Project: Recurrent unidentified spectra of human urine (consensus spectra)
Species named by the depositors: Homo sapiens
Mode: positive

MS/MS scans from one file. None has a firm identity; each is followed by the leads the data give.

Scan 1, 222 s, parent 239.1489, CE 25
• 84.0808;8
• 89.0598;100 = C4H9O2+
• 110.0599;4
• 132.9777;5
• 133.0860;21 = C6H13O3+
• 148.1119;4
• 155.0729;5
• 165.1387;4
• 176.1071;21
• 181.9645;5
• 193.0974;8
• 193.1335;4
• 194.0961;4
• 196.0756;5
• 197.9846;5
• 199.9994;4
• 221.0921;5
• 222.0915;10
Interpretation: [M+H]+ of C10H22O6; a weak lead is pentaethylene glycol, OCCOCCOCCOCCOCCO or something close to it. Class: Organooxygen compounds. Estimated probability 0.57.
Ranked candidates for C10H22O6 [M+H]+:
43% pentaethylene glycol, OCCOCCOCCOCCOCCO
57% not listed

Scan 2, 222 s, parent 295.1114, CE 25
• 107.0495;8 = C7H7O+
• 110.0716;7
• 114.0375;5 = C5H8NS+
• 122.0604;100 = C7H8NO+
• 128.0532;19 = C6H10NS+
• 130.0690;6 = C6H12NS+
• 136.0761;11 = C8H10NO+
• 144.0812;6 = C10H10N+
• 145.0846;11
• 155.0818;5 = C7H11N2O2+
• 160.0431;12 = C6H10NO2S+
• 163.0870;10 = C9H11N2O+
• 174.0588;15 = C7H12NO2S+
• 189.0697;15 = C7H13N2O2S+
• 252.0692;7 = C12H14NO3S+ (loss of C2H5N)
• 272.0079;19
• 290.0185;9
• 295.1117;21 = precursor
Interpretation: C14H19N2O3S+; most likely C14H18N2O3S as [M+H]+. No structure assigned. Estimated probability 0.84.

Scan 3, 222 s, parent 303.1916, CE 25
• 60.0810;7 = C3H10N+
• 85.0288;5 = C4H5O2+
• 100.0760;100 = C5H10NO+
• 127.0393;11 = C6H7O3+
• 142.0866;6 = C7H12NO2+
• 144.1023;5 = C7H14NO2+
• 154.9421;3
• 156.0811;4
• 160.0972;7 = C7H14NO3+
• 172.9525;6
• 189.0073;5
• 202.1078;11 = C9H16NO4+
• 207.0180;5
• 238.9869;6
• 244.1184;8 = C11H18NO5+ (loss of C3H9N)
• 262.0029;4
• 280.0135;6
• 303.1922;55 = precursor
Interpretation: C14H27N2O5+; most likely C14H26N2O5 as [M+H]+. No structure assigned. Estimated probability 0.78.
Ranked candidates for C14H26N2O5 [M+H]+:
19% CC(=O)NCCCCC(=O)OC(CC(=O)[O-])C[N+](C)(C)C (in silico)
81% not listed

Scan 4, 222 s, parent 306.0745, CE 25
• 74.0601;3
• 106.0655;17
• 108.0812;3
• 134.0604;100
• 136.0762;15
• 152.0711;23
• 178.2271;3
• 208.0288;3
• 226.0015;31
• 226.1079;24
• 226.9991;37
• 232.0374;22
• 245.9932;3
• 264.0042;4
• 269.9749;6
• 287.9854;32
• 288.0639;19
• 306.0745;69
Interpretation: Mass differences fit H2O to 288.0639, HPO3 to 226.1079. Low-mass fragments fit 152.0711 C8H10NO2+, 136.0762 C8H10NO+, 106.0655 C7H8N+. No confident formula. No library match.

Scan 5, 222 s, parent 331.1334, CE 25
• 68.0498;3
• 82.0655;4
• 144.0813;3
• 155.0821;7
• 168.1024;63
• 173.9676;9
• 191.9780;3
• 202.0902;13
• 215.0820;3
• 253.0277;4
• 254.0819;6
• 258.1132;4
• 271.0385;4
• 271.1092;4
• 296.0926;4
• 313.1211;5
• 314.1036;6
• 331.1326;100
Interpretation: Mass differences fit C5H7NO3 to 202.0902. Low-mass fragments fit 168.1024 C9H14NO2+, 155.0821 C7H11N2O2+, 144.0813 C10H10N+, 82.0655 C5H8N+. Formula candidates: C14H23N2O5S+ (score 0.13, explains 55%). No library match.

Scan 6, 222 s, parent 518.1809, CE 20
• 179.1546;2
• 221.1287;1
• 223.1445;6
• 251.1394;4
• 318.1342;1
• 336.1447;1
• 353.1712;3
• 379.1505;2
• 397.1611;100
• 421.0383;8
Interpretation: Formula candidates: C21H32N3O10S+ (score 0.54, explains 89%). Top candidate: [M+H]+ of C21H31N3O10S. Under C21H32N3O10S+: fragments: 397.1611 C18H25N2O8+, 251.1394 C13H19N2O3+, 223.1445 C12H19N2O2+. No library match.

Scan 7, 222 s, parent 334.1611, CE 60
• 74.0239;20 = C2H4NO2+
• 86.0966;91 = C5H12N+
• 95.0129;24 = C5H3O2+
• 108.0445;14 = C6H6NO+
• 116.9664;11
• 122.0602;11 = C7H8NO+
• 134.0601;62 = C8H8NO+
• 143.9618;10
• 150.0551;60 = C8H8NO2+
• 151.0585;10
• 158.9881;23
• 203.0173;23 = C5H5N3O6+•
• 204.0135;100 = C6H6NO7+
• 212.0209;33
• 226.9988;13
• 230.0316;14
• 232.0088;11
• 250.0191;22
Interpretation: C13H24N3O7+; most likely C13H23N3O7 as [M+H]+. No structure assigned. A better scan would help confirm this. Estimated probability 0.93.

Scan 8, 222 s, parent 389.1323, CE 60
• 70.0654;37 = C4H8N+
• 84.0809;26 = C5H10N+
• 86.0966;24 = C5H12N+
• 108.0444;22 = C6H6NO+
• 113.0211;45 = C3H6NaO3+
• 114.0661;14
• 134.0600;20 = C8H8NO+
• 144.0808;15 = C10H10N+
• 173.0423;100 = C5H10NaO5+
• 177.0547;37 = C10H9O3+
• 181.9748;19
• 198.0058;16
• 208.0282;95
• 209.0318;18
• 226.0008;71
• 226.0386;43
• 226.9985;36
• 287.9849;16
Interpretation: C17H22N2NaO7+; most likely C17H22N2O7 as [M+Na]+. No structure assigned. A better scan would help confirm this. Estimated probability 0.89.
Ranked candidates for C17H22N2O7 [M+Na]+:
40% O=C(O)C1Cc2c([nH]c3ccccc23)C(C(O)C(O)C(O)C(O)CO)N1
12% Tryptophan 2-C-mannoside, NC(Cc1c(C2OC(CO)C(O)C(O)C2O)[nH]c2ccccc12)C(=O)O
3% CCC(O)C(O)(O)C(O)(O)C1NC(C(=O)O)Cc2c1[nH]c1ccccc21
45% not listed

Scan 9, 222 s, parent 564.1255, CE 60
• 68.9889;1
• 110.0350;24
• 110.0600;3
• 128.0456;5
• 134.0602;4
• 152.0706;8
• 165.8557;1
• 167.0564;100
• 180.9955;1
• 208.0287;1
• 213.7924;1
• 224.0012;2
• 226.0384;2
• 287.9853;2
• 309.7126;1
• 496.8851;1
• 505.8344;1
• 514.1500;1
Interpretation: Likely siloxane background ion. Estimated probability 0.95.

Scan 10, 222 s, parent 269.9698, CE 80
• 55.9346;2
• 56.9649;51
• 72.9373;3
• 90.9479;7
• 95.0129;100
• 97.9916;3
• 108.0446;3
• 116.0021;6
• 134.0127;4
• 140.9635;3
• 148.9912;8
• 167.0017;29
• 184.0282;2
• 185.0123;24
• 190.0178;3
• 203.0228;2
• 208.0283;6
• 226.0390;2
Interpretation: Likely calcium adduct ion: CaC5H9NO7Cl+. Estimated probability 0.55.

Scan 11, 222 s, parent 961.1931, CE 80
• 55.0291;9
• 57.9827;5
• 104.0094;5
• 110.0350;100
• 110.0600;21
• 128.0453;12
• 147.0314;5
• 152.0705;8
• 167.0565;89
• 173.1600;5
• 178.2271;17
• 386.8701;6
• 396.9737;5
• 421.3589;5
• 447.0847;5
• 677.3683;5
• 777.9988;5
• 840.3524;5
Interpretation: Likely siloxane background ion. A better scan would help confirm this. Estimated probability 0.93.

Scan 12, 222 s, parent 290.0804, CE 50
• 56.0496;14 = C3H6N+
• 76.0216;39 = C2H6NS+
• 82.0652;12 = C5H8N+
• 88.0217;10 = C3H6NS+
• 91.9641;14
• 93.0700;6 = C7H9+
• 95.0491;6 = C6H7O+
• 100.0759;8 = C5H10NO+
• 105.0336;21 = C7H5O+
• 111.0553;7 = C5H7N2O+
• 113.0346;100 = C4H5N2O2+
• 114.0009;8 = C4H4NOS+
• 127.0502;72 = C5H7N2O2+
• 128.0706;8 = C6H10NO2+
• 157.0067;11 = C5H5N2O2S+
• 159.0222;96 = C5H7N2O2S+
• 167.0273;26 = C7H7N2OS+
• 168.1019;13 = C9H14NO2+
Interpretation: C10H16N3O5S+; most likely C10H15N3O5S as [M+H]+. No structure assigned. Class: Carboxylic acids and derivatives. Estimated probability 0.84.

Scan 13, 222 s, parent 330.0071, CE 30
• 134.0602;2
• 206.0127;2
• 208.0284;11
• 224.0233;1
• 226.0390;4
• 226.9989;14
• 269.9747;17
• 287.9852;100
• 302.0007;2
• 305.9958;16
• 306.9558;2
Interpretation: Likely inorganic or metal-containing ion. Estimated probability 0.80.

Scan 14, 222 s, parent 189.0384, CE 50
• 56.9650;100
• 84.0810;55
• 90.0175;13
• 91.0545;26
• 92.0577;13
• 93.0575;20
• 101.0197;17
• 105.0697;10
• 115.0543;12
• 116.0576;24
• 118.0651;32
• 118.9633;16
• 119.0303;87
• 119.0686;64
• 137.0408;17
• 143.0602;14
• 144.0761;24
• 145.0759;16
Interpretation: Low-mass fragments fit 118.0651 C8H8N+, 115.0543 C9H7+, 91.0545 C7H7+. No confident formula. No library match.

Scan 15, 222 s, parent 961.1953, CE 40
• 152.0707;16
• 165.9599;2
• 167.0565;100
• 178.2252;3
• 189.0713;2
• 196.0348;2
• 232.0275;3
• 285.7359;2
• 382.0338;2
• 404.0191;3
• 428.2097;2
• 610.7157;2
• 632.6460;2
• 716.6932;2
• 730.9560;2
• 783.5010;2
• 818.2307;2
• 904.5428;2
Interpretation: Likely siloxane background ion. Estimated probability 0.95.

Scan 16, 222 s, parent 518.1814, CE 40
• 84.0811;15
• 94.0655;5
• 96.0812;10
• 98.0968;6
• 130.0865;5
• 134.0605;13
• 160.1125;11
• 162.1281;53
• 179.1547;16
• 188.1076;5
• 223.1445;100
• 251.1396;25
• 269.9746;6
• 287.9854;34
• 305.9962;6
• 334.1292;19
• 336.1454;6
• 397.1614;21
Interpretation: Low-mass fragments fit 162.1281 C11H16N+, 160.1125 C11H14N+, 130.0865 C6H12NO2+, 98.0968 C6H12N+, 96.0812 C6H10N+, 94.0655 C6H8N+, 84.0811 C5H10N+. No confident formula. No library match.

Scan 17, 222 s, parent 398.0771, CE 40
• 84.0811;8 = C5H10N+
• 85.0844;2
• 96.0811;4
• 97.0844;2
• 108.0448;2
• 110.0352;12 = C4H4N3O+
• 128.0458;2
• 134.0604;17 = C8H8NO+
• 152.0710;7 = C8H10NO2+
• 162.1282;9 = C11H16N+
• 163.1314;10
• 167.0567;100 = C6H7N4O2+
• 204.1023;5 = C12H14NO2+
• 222.1129;4
• 223.1446;6
• 224.1481;9
• 239.9958;4
• 266.0323;12
Interpretation: C14H16N5O7S+; most likely C14H15N5O7S as [M+H]+. No structure assigned. Estimated probability 0.73.

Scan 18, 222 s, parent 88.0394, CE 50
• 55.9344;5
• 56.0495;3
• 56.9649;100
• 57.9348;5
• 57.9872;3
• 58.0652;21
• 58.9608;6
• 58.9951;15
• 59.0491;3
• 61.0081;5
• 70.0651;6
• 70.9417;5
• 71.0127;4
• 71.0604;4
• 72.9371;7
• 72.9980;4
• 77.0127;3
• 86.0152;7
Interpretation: Ion formula C3H6NO2+; adduct and structure open. Much of the strong signal is not assigned to this ion.

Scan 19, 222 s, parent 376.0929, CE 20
• 134.0604;2
• 200.1188;6 = C12H14N3+
• 227.9967;2
• 244.0504;100 = C7H10N5O3S+
• 376.0929;42 = precursor
Interpretation: C12H18N5O7S+; most likely C12H17N5O7S as [M+H]+. No structure assigned. A better scan would help confirm this. Estimated probability 0.72.
Ranked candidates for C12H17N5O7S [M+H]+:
28% O=S(=O)(O)CCNc1ncnc2c1ncn2C1OC(CO)C(O)C1O
4% CNc1nc(S(=O)(=O)OC)nc2c1ncn2C1OC(CO)C(O)C1O
68% not listed

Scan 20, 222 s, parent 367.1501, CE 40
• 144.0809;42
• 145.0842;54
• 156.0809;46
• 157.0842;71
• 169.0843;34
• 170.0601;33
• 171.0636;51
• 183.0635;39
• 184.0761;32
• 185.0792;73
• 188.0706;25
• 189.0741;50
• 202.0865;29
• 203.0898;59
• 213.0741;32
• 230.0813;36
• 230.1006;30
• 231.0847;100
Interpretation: Low-mass fragments fit 156.0809 C11H10N+, 144.0809 C10H10N+. No confident formula. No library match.

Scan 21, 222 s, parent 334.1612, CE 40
• 74.0239;7 = C2H4NO2+
• 85.0286;13 = C4H5O2+
• 86.0966;100 = C5H12N+
• 134.0602;24 = C8H8NO+
• 140.0708;6 = C7H10NO2+
• 155.1180;11 = C8H15N2O+
• 158.0815;4
• 158.9881;9
• 184.0970;5 = C9H14NO3+
• 201.1236;24 = C9H17N2O3+
• 204.0136;8 = C6H6NO7+
• 212.0213;8
• 226.9983;9
• 232.0079;4
• 249.0231;8
• 250.0191;39
• 265.0050;5
• 291.9782;7
Interpretation: C13H24N3O7+; most likely C13H23N3O7 as [M+H]+. No structure assigned. A better scan would help confirm this. Estimated probability 0.93.

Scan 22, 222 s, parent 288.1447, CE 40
• 60.0810;7 = C3H10N+
• 81.0338;4
• 84.0811;6 = C5H10N+
• 85.0287;100 = C4H5O2+
• 86.0321;46
• 109.0288;18 = C6H5O2+
• 110.0321;12
• 127.0394;26 = C6H7O3+
• 128.0427;19
• 159.0227;3
• 208.0286;8
• 209.0321;19
• 226.9991;8
• 227.0428;7
• 229.0314;5
• 246.0582;7
• 247.0423;7
• 265.0053;5
Interpretation: Tentative composition C13H22NO6+. Estimated probability 0.81.

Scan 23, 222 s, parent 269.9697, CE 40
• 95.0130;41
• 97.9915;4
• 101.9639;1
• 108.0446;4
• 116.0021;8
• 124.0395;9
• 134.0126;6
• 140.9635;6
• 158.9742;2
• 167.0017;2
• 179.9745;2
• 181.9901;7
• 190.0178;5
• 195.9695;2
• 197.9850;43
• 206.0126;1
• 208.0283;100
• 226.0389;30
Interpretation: Likely calcium adduct ion: CaC5H9NO7Cl+. Estimated probability 0.55.

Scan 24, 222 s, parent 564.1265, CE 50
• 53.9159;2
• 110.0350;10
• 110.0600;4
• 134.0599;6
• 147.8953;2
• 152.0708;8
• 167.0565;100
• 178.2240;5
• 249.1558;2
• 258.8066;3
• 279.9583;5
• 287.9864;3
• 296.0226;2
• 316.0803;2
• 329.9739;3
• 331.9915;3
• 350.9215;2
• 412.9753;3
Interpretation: Likely siloxane background ion. Estimated probability 0.95.

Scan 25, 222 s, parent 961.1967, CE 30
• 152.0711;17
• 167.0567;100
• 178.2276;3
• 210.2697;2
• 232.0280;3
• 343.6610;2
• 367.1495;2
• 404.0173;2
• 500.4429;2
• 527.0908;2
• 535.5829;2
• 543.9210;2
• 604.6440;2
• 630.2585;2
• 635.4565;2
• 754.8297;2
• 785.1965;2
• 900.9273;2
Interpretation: Likely siloxane background ion. Estimated probability 0.95.
